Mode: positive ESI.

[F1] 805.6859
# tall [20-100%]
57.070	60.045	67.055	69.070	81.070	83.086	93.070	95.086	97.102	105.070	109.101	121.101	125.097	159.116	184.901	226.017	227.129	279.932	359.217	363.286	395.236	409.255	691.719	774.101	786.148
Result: Low-mass fragments fit 125.097 C8H13O+, 109.101 C8H13+, 105.070 C8H9+, 97.102 C7H13+, 95.086 C7H11+, 93.070 C7H9+, 83.086 C6H11+, 81.070 C6H9+, 69.070 C5H9+, 67.055 C5H7+, 57.070 C4H9+. No confident formula. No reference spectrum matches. Retention time: 10.3 min.

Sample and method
Organism or sample type: Euphorbiaceae
Acquired on: Q-Exactive Plus
Preparation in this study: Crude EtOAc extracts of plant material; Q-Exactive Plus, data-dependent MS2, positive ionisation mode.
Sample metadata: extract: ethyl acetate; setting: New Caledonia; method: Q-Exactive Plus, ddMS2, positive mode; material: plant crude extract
Dataset: New Caledonian Euphorbiaceae part1
MassIVE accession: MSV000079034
